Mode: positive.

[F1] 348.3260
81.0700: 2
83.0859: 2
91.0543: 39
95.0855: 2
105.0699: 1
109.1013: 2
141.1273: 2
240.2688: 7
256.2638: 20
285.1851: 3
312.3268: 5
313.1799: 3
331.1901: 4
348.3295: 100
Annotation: Candidate ion formulas, none certain: C23H42NO+, score 0.83. The first would be C23H41NO as [M+H]+. Under C23H42NO+: main product ions: 256.2638 C16H34NO+, 240.2688 C16H34N+, 141.1273 C9H17O+, 109.1013 C8H13+, 95.0855 C7H11+, 91.0543 C7H7+, 83.0859 C6H11+, 81.0700 C6H9+. Retention time: 9.7 min.

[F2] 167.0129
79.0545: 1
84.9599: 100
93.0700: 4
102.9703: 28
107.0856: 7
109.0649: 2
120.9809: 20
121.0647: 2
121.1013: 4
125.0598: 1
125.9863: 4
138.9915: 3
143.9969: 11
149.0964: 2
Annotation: Likely inorganic or metal-containing ion. Retention time: 9.1 min.

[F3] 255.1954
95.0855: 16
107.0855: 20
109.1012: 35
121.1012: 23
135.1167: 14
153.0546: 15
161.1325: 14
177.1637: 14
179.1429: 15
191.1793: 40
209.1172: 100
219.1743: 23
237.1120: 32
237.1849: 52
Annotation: Ion formula C15H27O3+; adduct and structure open. Retention time: 9.3 min.
Annotated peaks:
- 95.0855 C7H11+
- 107.0855 C8H11+
- 109.1012 C8H13+
- 121.1012 C9H13+
- 135.1167 C10H15+
- 161.1325 C12H17+
- 177.1637 C13H21+
- 179.1429 C12H19O+
- 191.1793 C14H23+
- 219.1743 C15H23O+
- 237.1849 C15H25O2+

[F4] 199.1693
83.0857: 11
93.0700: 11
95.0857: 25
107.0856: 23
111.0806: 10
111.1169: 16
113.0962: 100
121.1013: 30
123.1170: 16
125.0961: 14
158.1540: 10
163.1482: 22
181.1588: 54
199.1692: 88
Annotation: C12H23O2+; most likely C12H22O2 as [M+H]+. No structure assigned. Retention time: 9.7 min.
Annotated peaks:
- 83.0857 C6H11+
- 93.0700 C7H9+
- 95.0857 C7H11+
- 107.0856 C8H11+
- 111.0806 C7H11O+
- 111.1169 C8H15+
- 113.0962 C7H13O+
- 121.1013 C9H13+
- 123.1170 C9H15+
- 125.0961 C8H13O+
- 163.1482 C12H19+
- 181.1588 C12H21O+
- 199.1692 C12H23O2+ (precursor)

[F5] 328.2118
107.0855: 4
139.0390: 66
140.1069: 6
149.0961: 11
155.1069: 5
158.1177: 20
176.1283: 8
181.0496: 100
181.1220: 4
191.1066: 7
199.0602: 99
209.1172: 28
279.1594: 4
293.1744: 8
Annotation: C17H30NO5+; most likely C17H26O5 as [M+NH4]+. No structure assigned. Retention time: 9.2 min.
Annotated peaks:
- 107.0855 C8H11+
- 139.0390 C7H7O3+
- 149.0961 C10H13O+
- 155.1069 C9H15O2+
- 158.1177 C8H16NO2+
- 176.1283 C8H18NO3+
- 199.0602 C9H11O5+
- 209.1172 C12H17O3+
- 279.1594 C16H23O4+
- 293.1744 C17H25O4+

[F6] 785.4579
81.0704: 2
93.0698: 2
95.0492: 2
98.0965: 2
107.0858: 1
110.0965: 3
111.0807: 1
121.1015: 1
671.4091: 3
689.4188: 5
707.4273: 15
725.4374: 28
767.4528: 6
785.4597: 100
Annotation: Neutral losses: C2H4O2 to 725.4374. Low-mass fragments fit 110.0965 C7H12N+, 107.0858 C8H11+, 98.0965 C6H12N+, 95.0492 C6H7O+, 93.0698 C7H9+, 81.0704 C6H9+. Retention time: 9.3 min.

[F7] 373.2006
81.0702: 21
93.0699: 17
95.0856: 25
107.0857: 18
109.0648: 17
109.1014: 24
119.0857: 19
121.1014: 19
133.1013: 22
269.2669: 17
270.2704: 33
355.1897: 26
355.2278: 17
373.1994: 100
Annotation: Ion formula C22H29O5+; adduct and structure open. Retention time: 9.6 min.
Annotated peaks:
- 81.0702 C6H9+
- 93.0699 C7H9+
- 95.0856 C7H11+
- 107.0857 C8H11+
- 109.0648 C7H9O+
- 109.1014 C8H13+
- 119.0857 C9H11+
- 121.1014 C9H13+
- 133.1013 C10H13+
- 355.1897 C22H27O4+
- 373.1994 C22H29O5+ (precursor)
Candidates, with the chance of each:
- Neoquassin, COC1=CC(C)C2CC3OC(O)CC4C(C)=C(OC)C(=O)C(C2(C)C1=O)C34C as [M+H-H2O]+ (15%)
- COCc1occ2c1CCC1(C)C3=CC4OC4(C(C)C)C(O)C34OC4CC21 as [M+H]+ (7%)
- COC1C23OC2CC2c4coc(CO)c4CCC2(C)C3=CC2OC21C(C)C as [M+H]+ (7%)
- COCc1occ2c1CCC1(C)C3=CC4OC4(C(C)C)C(O)C34CC(O4)C21 as [M+H]+ (4%)
- none of these (67%)

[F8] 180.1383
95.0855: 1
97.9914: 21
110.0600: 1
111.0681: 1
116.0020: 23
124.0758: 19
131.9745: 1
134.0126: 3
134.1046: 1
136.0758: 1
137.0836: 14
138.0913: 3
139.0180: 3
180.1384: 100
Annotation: Ion formula C11H18NO+; adduct and structure open. Retention time: 8.7 min.

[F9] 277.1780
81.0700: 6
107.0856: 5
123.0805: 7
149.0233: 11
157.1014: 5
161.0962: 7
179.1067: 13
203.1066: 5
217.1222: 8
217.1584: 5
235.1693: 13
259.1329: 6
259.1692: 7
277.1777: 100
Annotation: Best ion formula, uncertain: C15H26NaO3+. Retention time: 9.3 min.
Annotated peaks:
- 81.0700 C6H9+
- 107.0856 C8H11+
- 123.0805 C8H11O+
- 157.1014 C12H13+
- 179.1067 C11H15O2+
- 217.1584 C15H21O+
- 235.1693 C15H23O2+
- 277.1777 C15H26NaO3+ (precursor)

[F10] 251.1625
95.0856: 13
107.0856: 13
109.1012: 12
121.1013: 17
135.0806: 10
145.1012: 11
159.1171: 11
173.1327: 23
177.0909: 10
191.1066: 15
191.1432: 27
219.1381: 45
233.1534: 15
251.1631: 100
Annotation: Low-mass fragments fit 173.1327 C13H17+, 159.1171 C12H15+, 145.1012 C11H13+, 135.0806 C9H11O+, 121.1013 C9H13+, 109.1012 C8H13+, 107.0856 C8H11+, 95.0856 C7H11+. Retention time: 9.6 min.

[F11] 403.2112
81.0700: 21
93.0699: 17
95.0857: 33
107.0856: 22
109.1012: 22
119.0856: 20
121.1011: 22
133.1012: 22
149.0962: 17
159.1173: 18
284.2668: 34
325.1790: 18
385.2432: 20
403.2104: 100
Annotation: Ion formula C23H31O6+; adduct and structure open. Retention time: 9.4 min.
Annotated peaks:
- 81.0700 C6H9+
- 93.0699 C7H9+
- 95.0857 C7H11+
- 107.0856 C8H11+
- 109.1012 C8H13+
- 119.0856 C9H11+
- 121.1011 C9H13+
- 133.1012 C10H13+
- 149.0962 C10H13O+
- 159.1173 C12H15+
- 325.1790 C21H25O3+
- 403.2104 C23H31O6+ (precursor)
Candidates, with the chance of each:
- Cortisone acetate, CC(=O)OCC(=O)C1(O)CCC2C3CCC4=CC(=O)CCC4(C)C3C(=O)CC21C as [M+H]+ (12%)
- COC1C(OC(C)=O)C2C3(C)C(=O)C(O)CC(C)C3CC3OC(=O)CC(O)(C1C)C32C as [M+H-2H2O]+ (3%)
- none of these (85%)

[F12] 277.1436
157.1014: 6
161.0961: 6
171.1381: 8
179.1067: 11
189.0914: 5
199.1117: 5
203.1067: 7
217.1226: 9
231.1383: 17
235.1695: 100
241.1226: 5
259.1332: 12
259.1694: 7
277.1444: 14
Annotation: Ion formula C16H21O4+; adduct and structure open. Retention time: 9.1 min.

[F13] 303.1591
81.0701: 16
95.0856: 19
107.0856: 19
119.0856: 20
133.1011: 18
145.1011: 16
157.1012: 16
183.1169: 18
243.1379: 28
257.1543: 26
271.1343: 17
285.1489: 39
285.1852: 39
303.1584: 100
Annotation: Ion formula C18H23O4+; adduct and structure open. Retention time: 9.2 min.
Annotated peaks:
- 81.0701 C6H9+
- 95.0856 C7H11+
- 107.0856 C8H11+
- 119.0856 C9H11+
- 133.1011 C10H13+
- 145.1011 C11H13+
- 157.1012 C12H13+
- 183.1169 C14H15+
- 243.1379 C16H19O2+
- 257.1543 C17H21O2+
- 285.1489 C18H21O3+
- 303.1584 C18H23O4+ (precursor)

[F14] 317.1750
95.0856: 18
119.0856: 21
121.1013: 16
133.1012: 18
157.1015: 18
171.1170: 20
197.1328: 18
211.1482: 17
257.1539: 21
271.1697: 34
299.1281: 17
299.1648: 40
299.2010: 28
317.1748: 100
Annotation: C19H25O4+; most likely C19H24O4 as [M+H]+. No structure assigned. Retention time: 8.6 min.
Annotated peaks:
- 95.0856 C7H11+
- 119.0856 C9H11+
- 121.1013 C9H13+
- 133.1012 C10H13+
- 157.1015 C12H13+
- 171.1170 C13H15+
- 197.1328 C15H17+
- 211.1482 C16H19+
- 257.1539 C17H21O2+
- 271.1697 C18H23O2+
- 299.1648 C19H23O3+
- 317.1748 C19H25O4+ (precursor)

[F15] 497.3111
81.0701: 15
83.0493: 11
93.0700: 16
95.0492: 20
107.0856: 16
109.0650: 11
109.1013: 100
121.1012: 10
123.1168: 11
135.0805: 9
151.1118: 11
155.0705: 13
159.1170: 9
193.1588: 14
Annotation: C27H45O8+; most likely C27H44O8 as [M+H]+. No structure assigned. Retention time: 9.6 min.
Annotated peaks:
- 81.0701 C6H9+
- 83.0493 C5H7O+
- 93.0700 C7H9+
- 95.0492 C6H7O+
- 107.0856 C8H11+
- 109.0650 C7H9O+
- 109.1013 C8H13+
- 121.1012 C9H13+
- 123.1168 C9H15+
- 135.0805 C9H11O+
- 151.1118 C10H15O+
- 155.0705 C8H11O3+
- 159.1170 C12H15+
- 193.1588 C13H21O+

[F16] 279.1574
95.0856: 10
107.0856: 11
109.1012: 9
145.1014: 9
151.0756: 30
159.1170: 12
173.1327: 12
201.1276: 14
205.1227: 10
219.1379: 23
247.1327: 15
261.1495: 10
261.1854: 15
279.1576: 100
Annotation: Best ion formula, uncertain: C14H24NaO4+. Another ion of the same compound would help confirm this. Retention time: 9.4 min.
Annotated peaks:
- 95.0856 C7H11+
- 107.0856 C8H11+
- 109.1012 C8H13+
- 145.1014 C11H13+
- 151.0756 C9H11O2+
- 159.1170 C12H15+
- 173.1327 C13H17+
- 201.1276 C14H17O+
- 205.1227 C13H17O2+
- 219.1379 C14H19O2+
- 279.1576 C14H24NaO4+ (precursor)

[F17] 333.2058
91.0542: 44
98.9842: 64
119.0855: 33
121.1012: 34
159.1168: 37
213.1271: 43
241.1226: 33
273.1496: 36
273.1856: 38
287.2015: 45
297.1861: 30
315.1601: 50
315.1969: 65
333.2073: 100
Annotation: Ion formula C20H29O4+; adduct and structure open. Retention time: 9.3 min.
Annotated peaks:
- 91.0542 C7H7+
- 119.0855 C9H11+
- 121.1012 C9H13+
- 159.1168 C12H15+
- 213.1271 C15H17O+
- 273.1496 C17H21O3+
- 273.1856 C18H25O2+
- 287.2015 C19H27O2+
- 333.2073 C20H29O4+ (precursor)

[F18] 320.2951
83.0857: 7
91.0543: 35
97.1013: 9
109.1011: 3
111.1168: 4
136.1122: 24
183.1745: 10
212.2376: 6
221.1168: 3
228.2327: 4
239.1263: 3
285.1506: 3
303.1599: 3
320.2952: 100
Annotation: C21H38NO+; most likely C21H38NO as [M]+. No structure assigned. Class: Benzene and substituted derivatives. Retention time: 9.2 min.
Annotated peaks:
- 83.0857 C6H11+
- 91.0543 C7H7+
- 97.1013 C7H13+
- 109.1011 C8H13+
- 111.1168 C8H15+
- 136.1122 C9H14N+
- 183.1745 C12H23O+
- 212.2376 C14H30N+
- 228.2327 C14H30NO+
- 320.2952 C21H38NO+ (precursor)

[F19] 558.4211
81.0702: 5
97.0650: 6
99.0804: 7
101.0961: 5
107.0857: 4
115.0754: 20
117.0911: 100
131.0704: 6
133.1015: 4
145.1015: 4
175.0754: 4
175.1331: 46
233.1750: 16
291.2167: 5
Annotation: Tentatively PPG (9), CC(O)COC(C)COC(C)COC(C)COC(C)COC(C)COC(C)COC(C)COC(C)CO (C27H56O10, [M+NH4]+). Retention time: 8.5 min.
Annotated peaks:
- 81.0702 C6H9+
- 97.0650 C6H9O+
- 99.0804 C6H11O+
- 101.0961 C6H13O+
- 115.0754 C6H11O2+
- 117.0911 C6H13O2+
- 131.0704 C6H11O3+
- 133.1015 C10H13+
- 175.1331 C9H19O3+
- 233.1750 C12H25O4+
- 291.2167 C15H31O5+
Candidates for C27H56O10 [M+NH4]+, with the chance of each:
- PPG (9), CC(O)COC(C)COC(C)COC(C)COC(C)COC(C)COC(C)COC(C)COC(C)CO (64%)
- none of these (36%)

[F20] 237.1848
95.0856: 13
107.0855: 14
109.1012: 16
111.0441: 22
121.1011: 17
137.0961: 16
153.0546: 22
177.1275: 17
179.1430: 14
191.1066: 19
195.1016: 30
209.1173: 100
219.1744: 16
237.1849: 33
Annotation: C15H25O2+; most likely C15H24O2 as [M+H]+. No structure assigned. Retention time: 9.3 min.
Annotated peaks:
- 95.0856 C7H11+
- 107.0855 C8H11+
- 109.1012 C8H13+
- 111.0441 C6H7O2+
- 121.1011 C9H13+
- 137.0961 C9H13O+
- 177.1275 C12H17O+
- 179.1430 C12H19O+
- 219.1744 C15H23O+
- 237.1849 C15H25O2+ (precursor)
Candidates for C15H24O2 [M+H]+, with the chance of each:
- Isoacoron, CC1CCC2(CC1=O)C(C)CC(=O)C2C(C)C (14%)
- none of these (86%)

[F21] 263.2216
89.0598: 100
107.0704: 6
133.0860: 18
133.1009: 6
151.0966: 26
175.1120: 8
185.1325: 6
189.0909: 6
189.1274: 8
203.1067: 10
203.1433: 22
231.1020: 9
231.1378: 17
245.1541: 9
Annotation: [M+H]+ of C14H30O4; a weak lead is 2-[2-(2-octoxyethoxy)ethoxy]ethanol, CCCCCCCCOCCOCCOCCO or something close to it. Retention time: 9.6 min.
Annotated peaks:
- 107.0704 C4H11O3+
- 133.1009 C10H13+
- 151.0966 C6H15O4+
Candidates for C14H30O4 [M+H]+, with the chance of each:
- 2-[2-(2-octoxyethoxy)ethoxy]ethanol, CCCCCCCCOCCOCCOCCO (20%)
- none of these (80%)

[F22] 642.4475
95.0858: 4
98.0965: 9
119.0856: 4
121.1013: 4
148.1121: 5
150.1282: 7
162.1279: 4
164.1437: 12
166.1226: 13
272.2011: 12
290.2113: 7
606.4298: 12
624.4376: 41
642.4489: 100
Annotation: Best ion formula, uncertain: C37H60N3O6+. Retention time: 9.2 min.
Annotated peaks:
- 95.0858 C7H11+
- 98.0965 C6H12N+
- 119.0856 C9H11+
- 121.1013 C9H13+
- 148.1121 C10H14N+
- 150.1282 C10H16N+
- 162.1279 C11H16N+
- 164.1437 C11H18N+
- 166.1226 C10H16NO+
- 272.2011 C18H26NO+
- 290.2113 C18H28NO2+
- 624.4376 C37H58N3O5+
- 642.4489 C37H60N3O6+ (precursor)

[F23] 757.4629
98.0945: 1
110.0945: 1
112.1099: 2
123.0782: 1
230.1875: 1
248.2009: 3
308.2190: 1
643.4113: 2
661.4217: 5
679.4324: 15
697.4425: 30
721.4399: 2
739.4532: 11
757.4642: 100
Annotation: C42H65N2O10+; most likely C42H64N2O10 as [M+H]+. No structure assigned. Retention time: 9.6 min.
Annotated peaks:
- 248.2009 C16H26NO+
- 643.4113 C40H55N2O5+
- 661.4217 C40H57N2O6+
- 679.4324 C40H59N2O7+
- 697.4425 C40H61N2O8+
- 739.4532 C42H63N2O9+
- 757.4642 C42H65N2O10+ (precursor)
Candidates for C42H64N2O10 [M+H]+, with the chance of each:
- CNCCNCC1(O)C2OC(=O)C=C2C2C(CC3(O)C2(C)CCC2C3(O)CC3CC(C(C)C4CCCC4)CCC4C(O)CCC2(C=O)C34OC(C)=O)C1O (in silico) (5%)
- CNCCNCC1(O)C2OC(=O)C=C2C2C(CC3(OC(C)=O)C2(C)CCC2C3(O)CC3CC(C(C)C4CCCC4)CCC4C(O)CCC2(C=O)C34O)C1O (in silico) (3%)
- CNCCNCC1(O)C2OC(=O)C=C2C2C(CC3(O)C2(C)CCC2C3(O)CC3CC(C(C)C4CCCC4)CCC4C(OC(C)=O)CCC2(C=O)C34O)C1O (in silico) (3%)
- none of these (89%)

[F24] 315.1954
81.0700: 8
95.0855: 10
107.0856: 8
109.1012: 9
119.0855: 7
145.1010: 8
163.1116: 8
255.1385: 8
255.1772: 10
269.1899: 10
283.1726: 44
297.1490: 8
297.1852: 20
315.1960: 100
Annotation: Ion formula C20H27O3+; adduct and structure open. Retention time: 9.4 min.
Annotated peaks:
- 81.0700 C6H9+
- 95.0855 C7H11+
- 107.0856 C8H11+
- 109.1012 C8H13+
- 119.0855 C9H11+
- 145.1010 C11H13+
- 163.1116 C11H15O+
- 255.1385 C17H19O2+
- 269.1899 C19H25O+
- 297.1852 C20H25O2+
- 315.1960 C20H27O3+ (precursor)

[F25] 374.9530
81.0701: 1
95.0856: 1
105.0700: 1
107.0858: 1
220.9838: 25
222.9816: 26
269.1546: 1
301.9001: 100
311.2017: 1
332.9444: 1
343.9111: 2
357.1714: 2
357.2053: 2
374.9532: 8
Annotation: Candidate ion formulas, none certain: C16H9BrClN2O2+, score 0.90. The first would be C16H8BrClN2O2 as [M+H]+. Retention time: 8.9 min.

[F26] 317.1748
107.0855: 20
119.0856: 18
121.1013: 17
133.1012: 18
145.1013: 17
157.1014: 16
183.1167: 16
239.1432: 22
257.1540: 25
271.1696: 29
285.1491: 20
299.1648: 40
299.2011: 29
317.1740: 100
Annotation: C19H25O4+; most likely C19H24O4 as [M+H]+. No structure assigned. Retention time: 9.3 min.
Annotated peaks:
- 107.0855 C8H11+
- 119.0856 C9H11+
- 121.1013 C9H13+
- 133.1012 C10H13+
- 145.1013 C11H13+
- 157.1014 C12H13+
- 183.1167 C14H15+
- 239.1432 C17H19O+
- 257.1540 C17H21O2+
- 271.1696 C18H23O2+
- 285.1491 C18H21O3+
- 299.1648 C19H23O3+
- 317.1740 C19H25O4+ (precursor)

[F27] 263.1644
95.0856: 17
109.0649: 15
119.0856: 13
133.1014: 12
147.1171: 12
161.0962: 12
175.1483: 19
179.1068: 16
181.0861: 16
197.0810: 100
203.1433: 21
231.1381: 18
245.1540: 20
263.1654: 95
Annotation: Ion formula C16H23O3+; adduct and structure open. Retention time: 9.8 min.
Annotated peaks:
- 95.0856 C7H11+
- 109.0649 C7H9O+
- 119.0856 C9H11+
- 133.1014 C10H13+
- 147.1171 C11H15+
- 161.0962 C11H13O+
- 175.1483 C13H19+
- 179.1068 C11H15O2+
- 181.0861 C10H13O3+
- 203.1433 C14H19O+
- 231.1381 C15H19O2+
- 245.1540 C16H21O2+
- 263.1654 C16H23O3+ (precursor)

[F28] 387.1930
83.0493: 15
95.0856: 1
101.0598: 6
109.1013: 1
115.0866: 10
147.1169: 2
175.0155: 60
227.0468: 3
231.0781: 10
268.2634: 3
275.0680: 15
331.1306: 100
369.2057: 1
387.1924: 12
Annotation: Best ion formula, uncertain: C21H27N2O5+. Retention time: 9.6 min.

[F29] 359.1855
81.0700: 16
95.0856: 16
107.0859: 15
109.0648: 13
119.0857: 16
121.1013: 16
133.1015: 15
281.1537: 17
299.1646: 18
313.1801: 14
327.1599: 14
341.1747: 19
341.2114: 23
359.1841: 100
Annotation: Ion formula C21H27O5+; adduct and structure open. Retention time: 9.0 min.
Annotated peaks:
- 81.0700 C6H9+
- 95.0856 C7H11+
- 107.0859 C8H11+
- 109.0648 C7H9O+
- 119.0857 C9H11+
- 121.1013 C9H13+
- 133.1015 C10H13+
- 281.1537 C19H21O2+
- 299.1646 C19H23O3+
- 313.1801 C20H25O3+
- 327.1599 C20H23O4+
- 341.1747 C21H25O4+
- 359.1841 C21H27O5+ (precursor)

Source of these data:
Source given for the study: environmental samples
Instrument: Q Exactive
Material: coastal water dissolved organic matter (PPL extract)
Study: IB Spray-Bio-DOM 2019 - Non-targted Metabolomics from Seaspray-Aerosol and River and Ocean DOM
